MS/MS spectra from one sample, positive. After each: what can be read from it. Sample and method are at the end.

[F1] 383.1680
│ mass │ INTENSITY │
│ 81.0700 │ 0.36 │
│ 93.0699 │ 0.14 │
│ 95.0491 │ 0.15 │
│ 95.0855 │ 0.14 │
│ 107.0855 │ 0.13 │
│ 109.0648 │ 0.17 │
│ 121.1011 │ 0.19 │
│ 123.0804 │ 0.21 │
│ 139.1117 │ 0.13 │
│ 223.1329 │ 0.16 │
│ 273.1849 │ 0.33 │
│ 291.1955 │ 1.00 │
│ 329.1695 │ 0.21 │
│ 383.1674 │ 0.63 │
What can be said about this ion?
C17H28NaO8+; most likely C17H28O8 as [M+Na]+. No structure assigned. Likely class: Carboxylic acids and derivatives. This ion alone may not settle the call. Confidence 0.92. Retention 7.3 min.
Peaks:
81.0700: C6H9+
93.0699: C7H9+
95.0491: C6H7O+
95.0855: C7H11+
107.0855: C8H11+
109.0648: C7H9O+
121.1011: C9H13+
123.0804: C8H11O+
139.1117: C9H15O+
223.1329: C13H19O3+
383.1674: C17H28NaO8+ precursor

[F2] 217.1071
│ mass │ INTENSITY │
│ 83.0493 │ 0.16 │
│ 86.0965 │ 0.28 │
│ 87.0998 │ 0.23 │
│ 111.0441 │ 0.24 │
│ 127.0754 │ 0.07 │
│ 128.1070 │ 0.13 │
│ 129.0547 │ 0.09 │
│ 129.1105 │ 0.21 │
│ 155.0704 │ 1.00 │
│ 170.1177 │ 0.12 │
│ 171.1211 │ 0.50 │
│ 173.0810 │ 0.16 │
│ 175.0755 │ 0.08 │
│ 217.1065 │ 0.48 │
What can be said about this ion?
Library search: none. No confident formula. Fragments with one fitting formula: 173.0810 C8H13O4+, 155.0704 C8H11O3+, 127.0754 C7H11O2+, 111.0441 C6H7O2+, 86.0965 C5H12N+, 83.0493 C5H7O+. Retention 7.1 min.

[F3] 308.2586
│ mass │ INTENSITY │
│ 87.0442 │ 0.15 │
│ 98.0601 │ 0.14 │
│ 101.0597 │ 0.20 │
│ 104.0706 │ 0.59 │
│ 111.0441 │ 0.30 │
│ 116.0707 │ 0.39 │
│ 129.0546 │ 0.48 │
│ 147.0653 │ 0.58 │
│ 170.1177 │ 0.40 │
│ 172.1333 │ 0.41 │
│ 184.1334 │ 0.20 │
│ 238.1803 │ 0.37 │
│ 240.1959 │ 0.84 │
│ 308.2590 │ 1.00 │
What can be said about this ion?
The ion is C19H34NO2+. This scan alone may not settle the call. Confidence 0.98. Retention 6.8 min.
Peaks:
87.0442: C4H7O2+
98.0601: C5H8NO+
101.0597: C5H9O2+
104.0706: C4H10NO2+
111.0441: C6H7O2+
116.0707: C5H10NO2+
170.1177: C9H16NO2+
172.1333: C9H18NO2+
184.1334: C10H18NO2+
238.1803: C14H24NO2+ loss of C5H10
240.1959: C14H26NO2+ loss of C5H8
308.2590: C19H34NO2+ precursor

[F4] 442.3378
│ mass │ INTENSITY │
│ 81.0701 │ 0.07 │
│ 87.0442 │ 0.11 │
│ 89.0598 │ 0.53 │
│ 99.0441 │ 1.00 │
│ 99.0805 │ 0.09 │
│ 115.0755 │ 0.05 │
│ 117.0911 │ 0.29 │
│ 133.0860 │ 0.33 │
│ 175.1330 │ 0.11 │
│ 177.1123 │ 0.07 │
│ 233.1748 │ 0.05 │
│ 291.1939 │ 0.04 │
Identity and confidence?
Tentatively PPG (7), CC(O)COC(C)COC(C)COC(C)COC(C)COC(C)COC(C)CO or a related isomer (C21H44O8, [M+NH4]+). Confidence 0.56. Retention 7.2 min.
Peaks:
81.0701: C6H9+
87.0442: C4H7O2+
89.0598: C4H9O2+
99.0441: C5H7O2+
99.0805: C6H11O+
115.0755: C6H11O2+
117.0911: C6H13O2+
133.0860: C6H13O3+
175.1330: C9H19O3+
177.1123: C8H17O4+
233.1748: C12H25O4+

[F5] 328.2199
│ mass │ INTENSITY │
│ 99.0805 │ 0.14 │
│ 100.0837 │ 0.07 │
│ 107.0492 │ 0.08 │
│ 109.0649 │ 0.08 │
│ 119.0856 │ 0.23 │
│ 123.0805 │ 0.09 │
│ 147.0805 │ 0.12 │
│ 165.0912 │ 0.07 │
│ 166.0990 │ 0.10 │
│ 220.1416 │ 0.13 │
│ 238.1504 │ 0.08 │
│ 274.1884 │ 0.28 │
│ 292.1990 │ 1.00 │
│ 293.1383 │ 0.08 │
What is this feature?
Tentative composition C18H31O5+. The selected precursor is its M+1 isotope peak. Retention 6.8 min.

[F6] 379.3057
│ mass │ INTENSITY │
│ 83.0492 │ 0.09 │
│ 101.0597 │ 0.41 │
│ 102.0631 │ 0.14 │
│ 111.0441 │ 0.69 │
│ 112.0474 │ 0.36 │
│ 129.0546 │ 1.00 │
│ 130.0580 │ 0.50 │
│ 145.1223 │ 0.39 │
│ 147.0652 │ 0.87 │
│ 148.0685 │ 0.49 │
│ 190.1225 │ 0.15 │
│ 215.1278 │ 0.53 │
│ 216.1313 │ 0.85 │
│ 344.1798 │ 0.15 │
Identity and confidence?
Tentative composition C20H43O6+. The call may need more than this one scan. Confidence 0.52. Retention 7.3 min.
Peaks:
83.0492: C5H7O+
101.0597: C5H9O2+
111.0441: C6H7O2+
145.1223: C8H17O2+
147.0652: C6H11O4+

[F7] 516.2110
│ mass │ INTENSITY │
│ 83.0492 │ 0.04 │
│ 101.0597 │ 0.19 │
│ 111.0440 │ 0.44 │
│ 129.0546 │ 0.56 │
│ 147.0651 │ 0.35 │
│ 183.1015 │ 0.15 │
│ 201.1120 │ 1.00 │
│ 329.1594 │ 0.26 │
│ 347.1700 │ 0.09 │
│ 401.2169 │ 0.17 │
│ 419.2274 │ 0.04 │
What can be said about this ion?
C20H38NO12S+; most likely C20H34O12S as [M+NH4]+. No structure assigned. Confidence 0.78. Retention 6.9 min.
Peaks:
83.0492: C5H7O+
101.0597: C5H9O2+
111.0440: C6H7O2+
147.0651: C6H11O4+
183.1015: C10H15O3+
201.1120: C10H17O4+
329.1594: C16H25O7+
347.1700: C16H27O8+
419.2274: C20H35O9+ loss of H3NO3S

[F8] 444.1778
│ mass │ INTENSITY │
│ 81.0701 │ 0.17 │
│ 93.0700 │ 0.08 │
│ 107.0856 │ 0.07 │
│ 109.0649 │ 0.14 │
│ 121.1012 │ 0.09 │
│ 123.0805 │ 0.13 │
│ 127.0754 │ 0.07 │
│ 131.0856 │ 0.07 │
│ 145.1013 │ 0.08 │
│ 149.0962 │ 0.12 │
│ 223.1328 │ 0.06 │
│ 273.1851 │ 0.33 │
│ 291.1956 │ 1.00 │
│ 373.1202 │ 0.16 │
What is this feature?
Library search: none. Tentative formulas, best first: C20H31NO8P+, score 0.19; C21H31ClNO7+, score 0.08. Fragments with one fitting formula: 149.0962 C10H13O+, 145.1013 C11H13+, 131.0856 C10H11+, 127.0754 C7H11O2+, 123.0805 C8H11O+, 121.1012 C9H13+, 109.0649 C7H9O+, 107.0856 C8H11+, 93.0700 C7H9+, 81.0701 C6H9+. Retention 6.9 min.

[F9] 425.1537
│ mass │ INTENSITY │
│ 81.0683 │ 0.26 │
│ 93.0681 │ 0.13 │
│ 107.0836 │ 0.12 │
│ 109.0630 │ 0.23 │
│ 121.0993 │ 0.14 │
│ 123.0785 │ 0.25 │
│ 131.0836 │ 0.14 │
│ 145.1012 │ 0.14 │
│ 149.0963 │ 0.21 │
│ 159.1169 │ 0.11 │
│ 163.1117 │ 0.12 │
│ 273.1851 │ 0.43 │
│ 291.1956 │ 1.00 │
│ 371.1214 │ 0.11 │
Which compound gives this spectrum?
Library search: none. No confident formula. Losses from the precursor: 3 H2O to 371.1214. Fragments with one fitting formula: 163.1117 C11H15O+, 159.1169 C12H15+, 149.0963 C10H13O+, 145.1012 C11H13+. Retention 6.9 min.

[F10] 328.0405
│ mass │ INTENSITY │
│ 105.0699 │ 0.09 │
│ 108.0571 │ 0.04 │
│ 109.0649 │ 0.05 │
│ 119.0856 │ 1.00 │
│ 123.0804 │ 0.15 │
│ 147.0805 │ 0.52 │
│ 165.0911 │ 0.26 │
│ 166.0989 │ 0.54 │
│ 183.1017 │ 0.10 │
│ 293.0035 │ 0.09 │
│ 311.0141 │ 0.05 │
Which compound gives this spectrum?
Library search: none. Tentative formulas, best first: C14H15ClNO4S+, score 0.42. Fragments with one fitting formula: 123.0804 C8H11O+, 119.0856 C9H11+, 105.0699 C8H9+. Retention 7.0 min.

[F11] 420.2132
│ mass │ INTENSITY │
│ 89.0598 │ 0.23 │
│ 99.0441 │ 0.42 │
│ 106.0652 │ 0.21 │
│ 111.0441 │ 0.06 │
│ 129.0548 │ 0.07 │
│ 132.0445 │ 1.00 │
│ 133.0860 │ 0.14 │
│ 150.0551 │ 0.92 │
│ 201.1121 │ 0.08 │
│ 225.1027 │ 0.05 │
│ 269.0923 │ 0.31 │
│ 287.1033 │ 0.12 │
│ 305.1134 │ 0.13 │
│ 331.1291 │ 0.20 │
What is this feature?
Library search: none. Tentative formulas, best first: C21H30N3O6+, score 0.42. Fragments with one fitting formula: 133.0860 C6H13O3+, 111.0441 C6H7O2+, 106.0652 C7H8N+, 99.0441 C5H7O2+, 89.0598 C4H9O2+. Retention 7.2 min.

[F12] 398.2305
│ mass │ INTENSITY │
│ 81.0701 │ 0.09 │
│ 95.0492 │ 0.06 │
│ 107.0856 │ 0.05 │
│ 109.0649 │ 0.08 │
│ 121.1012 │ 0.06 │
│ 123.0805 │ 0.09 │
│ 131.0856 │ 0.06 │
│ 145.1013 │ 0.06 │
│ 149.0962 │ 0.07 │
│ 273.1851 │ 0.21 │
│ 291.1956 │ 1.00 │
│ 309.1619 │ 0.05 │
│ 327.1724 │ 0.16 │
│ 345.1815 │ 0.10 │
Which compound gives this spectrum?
Tentative composition C18H37ClNO6+. Confidence 0.53. Retention 6.7 min.
Peaks:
81.0701: C6H9+
95.0492: C6H7O+
107.0856: C8H11+
109.0649: C7H9O+
121.1012: C9H13+
123.0805: C8H11O+
131.0856: C10H11+
145.1013: C11H13+
149.0962: C10H13O+
309.1619: C18H26ClO2+ loss of H11NO4
327.1724: C18H28ClO3+ loss of H9NO3

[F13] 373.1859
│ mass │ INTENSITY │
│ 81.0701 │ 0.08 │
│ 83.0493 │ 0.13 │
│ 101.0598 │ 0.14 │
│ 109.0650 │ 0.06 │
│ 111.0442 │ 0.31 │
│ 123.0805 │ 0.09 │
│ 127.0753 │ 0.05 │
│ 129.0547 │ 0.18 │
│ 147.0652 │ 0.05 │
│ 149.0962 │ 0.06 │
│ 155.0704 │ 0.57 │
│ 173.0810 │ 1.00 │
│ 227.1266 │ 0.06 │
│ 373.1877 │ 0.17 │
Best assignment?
C18H29O8+; most likely C18H28O8 as [M+H]+. No structure assigned. Confidence 0.84. Retention 6.8 min.
Possible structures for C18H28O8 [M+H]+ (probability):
O=C1CCCCC(=O)OCCOC(=O)CCCCC(=O)OCCCCO1 (in silico): 0.12
O=C1CCCCC(=O)OCCCCOC(=O)CCC(=O)OCCCCO1 (in silico): 0.03
something else: 0.85
Peaks:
81.0701: C6H9+
83.0493: C5H7O+
101.0598: C5H9O2+
109.0650: C7H9O+
111.0442: C6H7O2+
123.0805: C8H11O+
127.0753: C7H11O2+
147.0652: C6H11O4+
149.0962: C10H13O+
155.0704: C8H11O3+
173.0810: C8H13O4+
373.1877: C18H29O8+ precursor

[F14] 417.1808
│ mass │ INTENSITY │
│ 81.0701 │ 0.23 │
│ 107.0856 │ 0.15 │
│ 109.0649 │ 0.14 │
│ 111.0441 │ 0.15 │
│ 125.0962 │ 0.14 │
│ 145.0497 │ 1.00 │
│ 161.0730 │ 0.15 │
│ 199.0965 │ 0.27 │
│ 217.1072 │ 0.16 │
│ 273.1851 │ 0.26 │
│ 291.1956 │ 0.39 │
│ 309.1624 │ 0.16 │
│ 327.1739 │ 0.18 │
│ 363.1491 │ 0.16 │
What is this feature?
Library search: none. No confident formula. Losses from the precursor: 3 H2O to 363.1491. Fragments with one fitting formula: 145.0497 C6H9O4+, 125.0962 C8H13O+, 111.0441 C6H7O2+, 109.0649 C7H9O+, 107.0856 C8H11+, 81.0701 C6H9+. Retention 7.3 min.

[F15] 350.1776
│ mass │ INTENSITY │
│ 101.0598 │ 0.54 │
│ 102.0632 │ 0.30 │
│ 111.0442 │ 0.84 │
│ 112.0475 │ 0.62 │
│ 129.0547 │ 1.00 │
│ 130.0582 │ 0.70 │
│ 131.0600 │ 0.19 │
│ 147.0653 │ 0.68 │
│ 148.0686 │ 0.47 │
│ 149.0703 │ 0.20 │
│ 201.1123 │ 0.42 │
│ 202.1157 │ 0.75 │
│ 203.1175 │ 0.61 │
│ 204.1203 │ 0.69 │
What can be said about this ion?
Likely magnesium adduct ion: MgC12H28N3O7+. Confidence 0.51. Retention 6.7 min.

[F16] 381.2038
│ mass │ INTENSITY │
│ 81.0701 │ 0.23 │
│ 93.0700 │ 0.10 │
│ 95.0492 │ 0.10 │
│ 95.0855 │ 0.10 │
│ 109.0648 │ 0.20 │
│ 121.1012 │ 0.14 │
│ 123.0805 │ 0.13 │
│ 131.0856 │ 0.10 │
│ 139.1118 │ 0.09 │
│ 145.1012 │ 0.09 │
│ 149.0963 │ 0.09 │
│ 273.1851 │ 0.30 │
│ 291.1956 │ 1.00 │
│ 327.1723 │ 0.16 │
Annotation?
Tentative composition C22H30NaO4+. This ion alone may not settle the call. Confidence 0.57. Retention 6.8 min.
Peaks:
81.0701: C6H9+
93.0700: C7H9+
95.0492: C6H7O+
95.0855: C7H11+
109.0648: C7H9O+
121.1012: C9H13+
123.0805: C8H11O+
131.0856: C10H11+
139.1118: C9H15O+
145.1012: C11H13+
149.0963: C10H13O+
273.1851: C18H25O2+
291.1956: C18H27O3+ loss of C4H3NaO

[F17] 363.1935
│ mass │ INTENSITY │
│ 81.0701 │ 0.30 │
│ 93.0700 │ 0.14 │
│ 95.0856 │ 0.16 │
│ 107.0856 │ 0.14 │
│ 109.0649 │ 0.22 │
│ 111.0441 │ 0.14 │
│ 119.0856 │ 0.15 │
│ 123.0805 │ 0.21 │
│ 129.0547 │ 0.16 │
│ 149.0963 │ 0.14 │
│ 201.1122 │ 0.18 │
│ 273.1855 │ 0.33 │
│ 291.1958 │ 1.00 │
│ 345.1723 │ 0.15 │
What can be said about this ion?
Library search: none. No confident formula. Fragments with one fitting formula: 149.0963 C10H13O+, 123.0805 C8H11O+, 119.0856 C9H11+, 111.0441 C6H7O2+, 109.0649 C7H9O+, 107.0856 C8H11+, 95.0856 C7H11+, 93.0700 C7H9+, 81.0701 C6H9+. Retention 6.8 min.

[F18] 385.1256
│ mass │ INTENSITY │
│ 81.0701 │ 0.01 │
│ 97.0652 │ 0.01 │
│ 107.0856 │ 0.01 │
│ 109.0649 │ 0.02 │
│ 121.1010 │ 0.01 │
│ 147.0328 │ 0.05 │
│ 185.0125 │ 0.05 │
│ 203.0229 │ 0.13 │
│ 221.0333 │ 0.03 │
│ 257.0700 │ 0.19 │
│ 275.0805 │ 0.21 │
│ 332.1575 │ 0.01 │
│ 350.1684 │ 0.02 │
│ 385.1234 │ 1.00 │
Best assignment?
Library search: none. No confident formula. Fragments with one fitting formula: 121.1010 C9H13+, 109.0649 C7H9O+, 107.0856 C8H11+, 97.0652 C6H9O+, 81.0701 C6H9+. Retention 6.7 min.

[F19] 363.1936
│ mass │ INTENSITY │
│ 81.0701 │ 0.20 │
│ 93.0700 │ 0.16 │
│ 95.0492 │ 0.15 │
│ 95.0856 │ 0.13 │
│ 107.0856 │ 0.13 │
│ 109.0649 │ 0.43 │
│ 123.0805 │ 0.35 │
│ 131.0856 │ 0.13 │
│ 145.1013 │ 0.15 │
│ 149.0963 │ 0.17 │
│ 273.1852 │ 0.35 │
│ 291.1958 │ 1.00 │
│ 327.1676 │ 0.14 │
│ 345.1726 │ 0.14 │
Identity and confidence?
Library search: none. Tentative formulas, best first: C22H28NaO3+, score 0.08. Fragments with one fitting formula: 149.0963 C10H13O+, 145.1013 C11H13+, 131.0856 C10H11+, 123.0805 C8H11O+, 109.0649 C7H9O+, 107.0856 C8H11+, 95.0856 C7H11+, 95.0492 C6H7O+, 93.0700 C7H9+, 81.0701 C6H9+. Retention 7.2 min.

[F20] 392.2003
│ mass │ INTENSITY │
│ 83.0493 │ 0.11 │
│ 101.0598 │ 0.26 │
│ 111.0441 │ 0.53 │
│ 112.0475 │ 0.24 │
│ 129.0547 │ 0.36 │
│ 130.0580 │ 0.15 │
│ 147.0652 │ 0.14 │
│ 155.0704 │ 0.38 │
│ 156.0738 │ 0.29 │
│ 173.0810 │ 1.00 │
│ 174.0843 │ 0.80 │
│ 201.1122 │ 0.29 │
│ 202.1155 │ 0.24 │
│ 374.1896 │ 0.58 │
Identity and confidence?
C18H31O9+; most likely C18H30O9 as [M+H]+. No structure assigned. The selected precursor is its M+1 isotope peak. Confidence 0.93. Retention 6.7 min.

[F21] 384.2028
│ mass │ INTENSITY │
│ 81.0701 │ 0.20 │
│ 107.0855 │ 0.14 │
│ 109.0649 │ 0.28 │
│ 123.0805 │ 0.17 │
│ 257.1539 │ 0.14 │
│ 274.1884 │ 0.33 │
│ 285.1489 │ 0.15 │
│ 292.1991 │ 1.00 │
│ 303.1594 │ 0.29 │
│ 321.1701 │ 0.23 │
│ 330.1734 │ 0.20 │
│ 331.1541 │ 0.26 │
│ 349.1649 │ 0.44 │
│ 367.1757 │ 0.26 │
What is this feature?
C19H30NO7+; most likely C19H26O7 as [M+NH4]+. No structure assigned. This scan alone may not settle the call. Confidence 0.83. Retention 6.7 min.
Peaks:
81.0701: C6H9+
107.0855: C8H11+
109.0649: C7H9O+
123.0805: C8H11O+
257.1539: C17H21O2+
285.1489: C18H21O3+ loss of CH9NO4
303.1594: C18H23O4+ loss of CH7NO3
321.1701: C18H25O5+ loss of CH5NO2
331.1541: C19H23O5+ loss of 2 H2O + NH3
349.1649: C19H25O6+ loss of H2O + NH3
367.1757: C19H27O7+ loss of NH3

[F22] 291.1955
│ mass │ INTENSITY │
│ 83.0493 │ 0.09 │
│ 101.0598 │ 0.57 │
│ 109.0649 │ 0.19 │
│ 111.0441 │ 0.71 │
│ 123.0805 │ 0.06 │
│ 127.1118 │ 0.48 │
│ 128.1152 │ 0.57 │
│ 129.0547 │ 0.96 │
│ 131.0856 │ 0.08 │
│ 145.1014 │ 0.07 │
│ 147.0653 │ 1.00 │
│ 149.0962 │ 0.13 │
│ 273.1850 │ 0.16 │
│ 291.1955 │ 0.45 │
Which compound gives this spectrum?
The ion is C18H27O3+. Confidence 0.99. Retention 7.2 min.
Peaks:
83.0493: C5H7O+
101.0598: C5H9O2+
109.0649: C7H9O+
111.0441: C6H7O2+
123.0805: C8H11O+
127.1118: C8H15O+
131.0856: C10H11+
145.1014: C11H13+
149.0962: C10H13O+
273.1850: C18H25O2+ loss of H2O
291.1955: C18H27O3+ precursor

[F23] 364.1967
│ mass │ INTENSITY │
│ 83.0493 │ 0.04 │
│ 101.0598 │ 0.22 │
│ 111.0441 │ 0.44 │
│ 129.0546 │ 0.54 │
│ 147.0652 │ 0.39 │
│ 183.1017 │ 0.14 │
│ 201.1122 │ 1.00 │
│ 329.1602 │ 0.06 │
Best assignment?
Tentatively 6-[4-(5-carboxypentanoyloxy)butoxy]-6-oxohexanoic acid, O=C(O)CCCCC(=O)OCCCCOC(=O)CCCCC(=O)O or a related isomer (C16H26O8, [M+NH4]+). Likely class: Carboxylic acids and derivatives. Confidence 0.51. Retention 7.3 min.
Possible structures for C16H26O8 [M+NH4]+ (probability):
6-[4-(5-carboxypentanoyloxy)butoxy]-6-oxohexanoic acid, O=C(O)CCCCC(=O)OCCCCOC(=O)CCCCC(=O)O: 0.41
6-[3-(5-carboxypentanoyloxy)butoxy]-6-oxohexanoic acid, CC(CCOC(=O)CCCCC(=O)O)OC(=O)CCCCC(=O)O: 0.15
something else: 0.44
Peaks:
83.0493: C5H7O+
101.0598: C5H9O2+
111.0441: C6H7O2+
147.0652: C6H11O4+
183.1017: C10H15O3+
201.1122: C10H17O4+
329.1602: C16H25O7+ loss of H2O + NH3

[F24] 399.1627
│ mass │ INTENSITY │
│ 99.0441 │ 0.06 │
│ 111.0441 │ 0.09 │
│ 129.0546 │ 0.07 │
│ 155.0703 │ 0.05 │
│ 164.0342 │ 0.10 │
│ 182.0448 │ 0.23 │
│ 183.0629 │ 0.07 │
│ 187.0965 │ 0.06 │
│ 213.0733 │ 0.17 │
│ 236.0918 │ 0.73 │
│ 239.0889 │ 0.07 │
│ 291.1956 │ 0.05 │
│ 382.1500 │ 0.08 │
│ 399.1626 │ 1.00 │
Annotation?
C17H28NaO9+; most likely C17H28O9 as [M+Na]+. No structure assigned. Retention 7.0 min.

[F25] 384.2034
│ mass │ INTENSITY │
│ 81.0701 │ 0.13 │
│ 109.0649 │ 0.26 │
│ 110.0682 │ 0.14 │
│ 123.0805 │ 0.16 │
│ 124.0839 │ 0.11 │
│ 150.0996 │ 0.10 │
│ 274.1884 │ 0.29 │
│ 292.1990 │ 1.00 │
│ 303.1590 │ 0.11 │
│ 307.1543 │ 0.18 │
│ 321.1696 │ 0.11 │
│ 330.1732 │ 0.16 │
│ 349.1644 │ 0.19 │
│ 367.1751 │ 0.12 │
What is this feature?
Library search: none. No confident formula. Fragments with one fitting formula: 123.0805 C8H11O+, 109.0649 C7H9O+, 81.0701 C6H9+. Retention 7.2 min.

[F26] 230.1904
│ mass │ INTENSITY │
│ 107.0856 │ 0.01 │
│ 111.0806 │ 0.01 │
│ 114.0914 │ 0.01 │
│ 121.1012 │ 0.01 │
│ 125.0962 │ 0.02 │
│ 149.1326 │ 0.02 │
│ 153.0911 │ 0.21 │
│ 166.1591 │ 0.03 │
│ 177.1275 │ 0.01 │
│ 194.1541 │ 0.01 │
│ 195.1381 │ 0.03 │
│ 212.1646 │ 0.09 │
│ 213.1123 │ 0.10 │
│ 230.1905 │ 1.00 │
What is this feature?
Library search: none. No confident formula. Fragments with one fitting formula: 149.1326 C11H17+, 121.1012 C9H13+. Retention 6.8 min.

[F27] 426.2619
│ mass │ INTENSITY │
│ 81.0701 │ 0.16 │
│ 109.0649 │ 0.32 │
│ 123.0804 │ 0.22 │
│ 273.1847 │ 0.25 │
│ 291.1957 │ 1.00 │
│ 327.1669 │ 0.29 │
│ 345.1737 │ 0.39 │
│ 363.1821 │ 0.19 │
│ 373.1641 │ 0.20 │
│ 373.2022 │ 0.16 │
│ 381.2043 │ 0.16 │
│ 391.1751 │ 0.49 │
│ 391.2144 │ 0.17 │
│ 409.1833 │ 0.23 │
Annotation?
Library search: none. No confident formula. Losses from the precursor: C2H7N to 381.2043. Fragments with one fitting formula: 123.0804 C8H11O+, 109.0649 C7H9O+, 81.0701 C6H9+. Retention 7.2 min.

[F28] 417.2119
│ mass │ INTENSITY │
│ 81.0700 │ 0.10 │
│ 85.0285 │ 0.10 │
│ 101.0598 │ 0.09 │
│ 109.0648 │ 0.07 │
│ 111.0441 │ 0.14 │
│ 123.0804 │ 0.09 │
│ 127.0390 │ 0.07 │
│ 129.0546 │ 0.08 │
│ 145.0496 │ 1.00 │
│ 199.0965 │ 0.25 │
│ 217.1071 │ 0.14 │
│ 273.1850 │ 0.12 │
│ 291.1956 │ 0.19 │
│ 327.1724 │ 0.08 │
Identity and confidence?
Tentative composition C20H33O9+. Confidence 0.89. Retention 7.3 min.
Peaks:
81.0700: C6H9+
85.0285: C4H5O2+
101.0598: C5H9O2+
109.0648: C7H9O+
111.0441: C6H7O2+
123.0804: C8H11O+
127.0390: C6H7O3+
145.0496: C6H9O4+
199.0965: C10H15O4+
217.1071: C10H17O5+
273.1850: C18H25O2+
291.1956: C18H27O3+

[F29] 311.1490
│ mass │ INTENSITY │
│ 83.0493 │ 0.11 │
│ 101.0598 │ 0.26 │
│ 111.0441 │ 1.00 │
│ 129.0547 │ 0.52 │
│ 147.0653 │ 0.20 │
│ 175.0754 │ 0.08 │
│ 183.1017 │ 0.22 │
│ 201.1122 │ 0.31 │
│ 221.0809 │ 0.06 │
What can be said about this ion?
C16H23O6+; most likely C16H22O6 as [M+H]+. No structure assigned. This scan alone may not settle the call. Confidence 0.82. Retention 6.7 min.
Peaks:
83.0493: C5H7O+
101.0598: C5H9O2+
111.0441: C6H7O2+
147.0653: C6H11O4+
175.0754: C11H11O2+
183.1017: C10H15O3+
201.1122: C10H17O4+
221.0809: C12H13O4+ loss of C4H10O2

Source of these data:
Source given for the study: environmental samples
Acquired on: Q Exactive
Study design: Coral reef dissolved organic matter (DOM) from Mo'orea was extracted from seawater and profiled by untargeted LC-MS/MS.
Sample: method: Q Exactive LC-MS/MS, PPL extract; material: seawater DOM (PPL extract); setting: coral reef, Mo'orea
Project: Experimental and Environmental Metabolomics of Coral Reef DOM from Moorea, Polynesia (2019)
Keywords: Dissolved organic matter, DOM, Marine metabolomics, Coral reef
